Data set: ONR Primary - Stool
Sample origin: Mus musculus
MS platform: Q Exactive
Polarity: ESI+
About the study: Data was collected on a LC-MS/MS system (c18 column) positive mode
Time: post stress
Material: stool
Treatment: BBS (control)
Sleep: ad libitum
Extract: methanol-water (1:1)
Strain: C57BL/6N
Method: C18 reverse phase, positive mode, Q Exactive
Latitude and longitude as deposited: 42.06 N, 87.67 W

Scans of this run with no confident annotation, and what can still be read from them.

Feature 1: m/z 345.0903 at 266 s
'67.055','1'
'93.070','1'
'95.085','2'
'107.086','1'
'121.101','2'
'128.095','1'
'147.117','1'
'228.048','100' [C13H10NOS+]
'229.051','6'
'256.042','8' [C14H10NO2S+ loss of C3H7NO2]
'274.053','17' [C14H12NO3S+ loss of C3H5NO]
'285.071','1'
'327.080','2'
'345.092','16' [precursor]
ID: C17H17N2O4S+; most likely C17H16N2O4S as [M+H]+. No structure assigned. A better scan would help confirm this. Estimated probability 0.75.

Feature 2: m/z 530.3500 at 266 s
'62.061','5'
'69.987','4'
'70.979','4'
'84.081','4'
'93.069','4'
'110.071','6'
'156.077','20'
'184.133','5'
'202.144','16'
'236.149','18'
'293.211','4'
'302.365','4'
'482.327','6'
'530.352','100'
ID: By mass alone: 156.077 C6H10N3O2+, 110.071 C5H8N3+, 93.069 C7H9+, 84.081 C5H10N+, 62.061 C2H8NO+.

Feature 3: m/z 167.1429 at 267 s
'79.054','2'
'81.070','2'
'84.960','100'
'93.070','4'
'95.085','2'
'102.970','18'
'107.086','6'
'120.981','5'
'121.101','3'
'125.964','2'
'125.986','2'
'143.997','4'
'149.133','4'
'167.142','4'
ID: Ion formula C11H19O+; adduct and structure open. Much of the strong signal is not assigned to this ion.

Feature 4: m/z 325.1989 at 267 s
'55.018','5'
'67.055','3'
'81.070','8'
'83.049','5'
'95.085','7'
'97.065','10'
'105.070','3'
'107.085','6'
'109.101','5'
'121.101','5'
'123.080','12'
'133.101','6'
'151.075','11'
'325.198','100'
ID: By mass alone: 133.101 C10H13+, 123.080 C8H11O+, 121.101 C9H13+, 109.101 C8H13+, 107.085 C8H11+, 105.070 C8H9+, 97.065 C6H9O+, 95.085 C7H11+, 83.049 C5H7O+, 81.070 C6H9+, 67.055 C5H7+, 55.018 C3H3O+. Formula candidates: C16H30NaO5+ (93% of fragment height).

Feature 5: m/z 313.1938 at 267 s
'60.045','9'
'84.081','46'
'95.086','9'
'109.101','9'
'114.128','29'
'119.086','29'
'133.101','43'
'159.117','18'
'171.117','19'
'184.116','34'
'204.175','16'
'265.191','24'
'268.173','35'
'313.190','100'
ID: Mass differences fit CH3NO to 268.173, CH4S to 265.191. Formula candidates: C16H29N2O2S+ (100% of fragment height). Top candidate: [M+H]+ of C16H28N2O2S. Under C16H29N2O2S+: main product ions: 268.173 C15H26NOS+, 265.191 C15H25N2O2+, 204.175 C14H22N+, 184.116 C10H18NS+, 171.117 C13H15+, 159.117 C12H15+, 133.101 C10H13+, 119.086 C9H11+, 114.128 C7H16N+, 109.101 C8H13+, 95.086 C7H11+, 84.081 C5H10N+, 60.045 C2H6NO+.

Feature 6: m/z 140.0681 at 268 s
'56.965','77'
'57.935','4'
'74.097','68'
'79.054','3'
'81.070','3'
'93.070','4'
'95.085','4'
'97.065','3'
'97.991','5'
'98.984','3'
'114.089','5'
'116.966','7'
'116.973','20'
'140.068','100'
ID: Best ion formula, uncertain: C5H11NNaO2+. The call may need more than this one scan. Much of the strong signal is not assigned to this ion.

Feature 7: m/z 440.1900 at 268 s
'81.070','13' [C6H9+]
'95.085','22' [C7H11+]
'107.085','19' [C8H11+]
'109.101','11' [C8H13+]
'119.086','15' [C9H11+]
'121.102','12' [C9H13+]
'145.028','42' [C9H5O2+]
'145.102','12' [C11H13+]
'147.117','11' [C11H15+]
'149.097','13'
'159.117','17' [C12H15+]
'161.133','12' [C12H17+]
'173.133','10' [C13H17+]
'177.054','100' [C10H9O3+]
ID: Best ion formula, uncertain: C21H30NO9+. The call may need more than this one scan. Estimated probability 0.59.

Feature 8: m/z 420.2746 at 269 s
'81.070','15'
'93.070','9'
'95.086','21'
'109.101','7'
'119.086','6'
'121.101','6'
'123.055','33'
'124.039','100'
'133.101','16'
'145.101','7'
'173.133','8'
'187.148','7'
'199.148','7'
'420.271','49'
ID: By mass alone: 173.133 C13H17+, 145.101 C11H13+, 133.101 C10H13+, 124.039 C6H6NO2+, 123.055 C6H7N2O+, 121.101 C9H13+, 119.086 C9H11+, 109.101 C8H13+, 95.086 C7H11+, 93.070 C7H9+, 81.070 C6H9+.

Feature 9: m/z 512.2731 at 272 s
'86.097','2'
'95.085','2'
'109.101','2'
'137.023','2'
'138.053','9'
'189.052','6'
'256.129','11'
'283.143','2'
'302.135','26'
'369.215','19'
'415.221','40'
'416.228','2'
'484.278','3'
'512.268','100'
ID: By mass alone: 95.085 C7H11+, 86.097 C5H12N+.

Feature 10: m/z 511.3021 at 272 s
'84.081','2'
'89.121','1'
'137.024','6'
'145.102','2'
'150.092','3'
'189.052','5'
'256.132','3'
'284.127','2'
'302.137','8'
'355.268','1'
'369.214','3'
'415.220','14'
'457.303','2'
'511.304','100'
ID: By mass alone: 150.092 C9H12NO+, 145.102 C11H13+, 84.081 C5H10N+.

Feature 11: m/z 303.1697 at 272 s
'124.076','8' [C7H10NO+]
'148.076','7' [C9H10NO+]
'166.086','14' [C9H12NO2+]
'180.102','15' [C10H14NO2+]
'215.119','4'
'226.123','3'
'228.125','3'
'230.141','5'
'243.149','100' [C15H19N2O+ loss of C2H4O2]
'244.153','8'
'267.148','3'
'285.158','4'
'287.138','3'
'303.169','91' [precursor]
ID: Tentatively CCC1=C(C)C(=O)NC1=Cc1[nH]c(C)c(CCC(=O)O)c1C or a related isomer (C17H22N2O3, [M+H]+). Likely class: Tetrapyrroles and derivatives. Estimated probability 0.52.
Candidates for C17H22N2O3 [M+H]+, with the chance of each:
  CCC1=C(C)C(=O)NC1=Cc1[nH]c(C)c(CCC(=O)O)c1C (29%)
  CCC1=C(CC)C(=Cc2[nH]cc(CCC(=O)O)c2C)NC1=O (5%)
  CCC1=C(C)C(=O)NC1=Cc1cc(C)c(CCCC(=O)O)[nH]1 (4%)
  other (62%)

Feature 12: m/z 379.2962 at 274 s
'67.055','12' [C5H7+]
'72.081','57' [C4H10N+]
'81.070','17' [C6H9+]
'147.080','13' [C10H11O+]
'163.076','13' [C10H11O2+]
'175.075','13' [C11H11O2+]
'227.180','10'
'245.190','17' [C17H25O+]
'255.174','10'
'273.184','16'
'290.210','10' [C18H28NO2+ loss of C4H11NO]
'344.258','45' [C22H34NO2+ loss of H2O + NH3]
'361.285','100' [C22H37N2O2+ loss of H2O]
'379.297','29' [precursor]
ID: C22H39N2O3+; most likely C22H38N2O3 as [M+H]+. No structure assigned. Estimated probability 0.88.

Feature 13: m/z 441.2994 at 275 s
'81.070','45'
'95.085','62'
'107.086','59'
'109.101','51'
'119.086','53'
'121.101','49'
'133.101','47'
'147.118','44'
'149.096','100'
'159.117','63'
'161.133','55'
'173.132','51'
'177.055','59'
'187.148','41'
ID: By mass alone: 173.132 C13H17+, 161.133 C12H17+, 159.117 C12H15+, 149.096 C10H13O+, 147.118 C11H15+, 133.101 C10H13+, 121.101 C9H13+, 119.086 C9H11+, 109.101 C8H13+, 107.086 C8H11+, 95.085 C7H11+, 81.070 C6H9+.

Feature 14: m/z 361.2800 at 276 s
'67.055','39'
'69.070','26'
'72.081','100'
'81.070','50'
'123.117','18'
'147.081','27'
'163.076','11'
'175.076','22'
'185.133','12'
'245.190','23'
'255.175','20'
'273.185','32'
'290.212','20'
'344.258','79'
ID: By mass alone: 123.117 C9H15+, 81.070 C6H9+, 72.081 C4H10N+, 69.070 C5H9+, 67.055 C5H7+.

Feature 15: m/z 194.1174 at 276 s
'58.066','15' [C3H8N+]
'81.070','4' [C6H9+]
'95.086','4'
'105.070','4' [C8H9+ loss of C3H7NO2]
'119.086','4'
'133.101','11' [C10H13+ loss of CH3NO2]
'135.044','54' [C8H7O2+ loss of C3H9N]
'135.117','9' [C10H15+ loss of CHNO2]
'147.117','4'
'152.107','98' [C9H14NO+ loss of C2H2O]
'153.110','5'
'180.102','54' [C10H14NO2+ loss of CH2]
'181.105','4'
'194.118','100' [precursor]
ID: Best ion formula, uncertain: C11H16NO2+. Estimated probability 0.74.
